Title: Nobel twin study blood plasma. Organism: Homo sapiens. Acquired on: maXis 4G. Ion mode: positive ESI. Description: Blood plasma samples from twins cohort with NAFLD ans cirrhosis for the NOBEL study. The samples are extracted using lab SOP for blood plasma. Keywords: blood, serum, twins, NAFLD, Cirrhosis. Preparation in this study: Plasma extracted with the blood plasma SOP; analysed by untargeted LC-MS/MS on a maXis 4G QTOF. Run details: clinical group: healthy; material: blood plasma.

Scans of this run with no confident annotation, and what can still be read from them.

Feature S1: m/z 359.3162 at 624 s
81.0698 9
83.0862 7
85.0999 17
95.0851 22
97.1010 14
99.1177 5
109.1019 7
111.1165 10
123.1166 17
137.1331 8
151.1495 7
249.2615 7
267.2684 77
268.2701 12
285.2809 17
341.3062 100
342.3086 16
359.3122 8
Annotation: Ion formula C21H43O4+; adduct and structure open. A better scan would help confirm this.

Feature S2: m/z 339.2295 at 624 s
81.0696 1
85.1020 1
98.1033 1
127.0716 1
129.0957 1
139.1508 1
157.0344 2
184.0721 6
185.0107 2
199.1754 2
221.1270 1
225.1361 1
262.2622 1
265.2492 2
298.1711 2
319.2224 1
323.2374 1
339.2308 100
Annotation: Mass differences fit HF to 319.2224. Low-mass fragments fit 81.0696 C6H9+. No formula scored well. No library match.

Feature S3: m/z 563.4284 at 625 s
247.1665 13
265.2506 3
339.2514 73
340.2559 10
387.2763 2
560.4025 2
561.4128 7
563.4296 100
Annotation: Best ion formula, uncertain: C32H60NaO6+. (p = 0.59).
Assigned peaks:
  563.4296 = precursor
  265.2506 = C16H34NaO+
  247.1665 = C14H24NaO2+

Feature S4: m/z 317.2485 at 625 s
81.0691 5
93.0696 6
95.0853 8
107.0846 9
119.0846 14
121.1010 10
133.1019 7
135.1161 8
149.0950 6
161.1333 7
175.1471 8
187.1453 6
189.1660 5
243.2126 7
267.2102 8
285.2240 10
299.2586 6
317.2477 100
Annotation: A weak lead: FA 20:5 methyl ester, C21H32O2, [M+H]+.

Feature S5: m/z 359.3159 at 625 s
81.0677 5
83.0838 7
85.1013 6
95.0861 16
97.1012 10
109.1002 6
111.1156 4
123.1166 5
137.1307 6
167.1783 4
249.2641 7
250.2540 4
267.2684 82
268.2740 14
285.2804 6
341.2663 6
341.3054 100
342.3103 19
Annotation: A weak lead: MG 18:0, C21H42O4, [M+H]+. A better scan would help confirm this. (p = 0.52).
Assigned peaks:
  341.3054 = C21H41O3+ loss of H2O
  267.2684 = C18H35O+ loss of C3H8O3
  167.1783 = C12H23+
  123.1166 = C9H15+
  109.1002 = C8H13+
  97.1012 = C7H13+
  95.0861 = C7H11+
  85.1013 = C6H13+

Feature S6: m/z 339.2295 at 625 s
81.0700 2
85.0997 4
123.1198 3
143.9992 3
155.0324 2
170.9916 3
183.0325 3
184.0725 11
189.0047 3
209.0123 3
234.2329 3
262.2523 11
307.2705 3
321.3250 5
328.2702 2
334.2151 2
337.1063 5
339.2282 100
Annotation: Low-mass fragments fit 81.0700 C6H9+. No formula scored well. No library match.

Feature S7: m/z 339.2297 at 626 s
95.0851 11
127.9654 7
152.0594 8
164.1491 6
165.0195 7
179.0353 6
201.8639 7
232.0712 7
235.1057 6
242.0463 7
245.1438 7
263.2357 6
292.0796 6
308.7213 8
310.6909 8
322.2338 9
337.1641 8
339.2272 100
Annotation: Ion formula C21H32NaO2+; adduct and structure open. This ion alone may not settle the call.

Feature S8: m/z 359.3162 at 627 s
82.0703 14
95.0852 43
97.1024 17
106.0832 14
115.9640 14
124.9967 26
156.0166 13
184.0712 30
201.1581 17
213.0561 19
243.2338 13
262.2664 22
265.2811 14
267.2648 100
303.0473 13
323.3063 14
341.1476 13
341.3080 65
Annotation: Low-mass fragments fit 95.0852 C7H11+. No formula scored well. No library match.
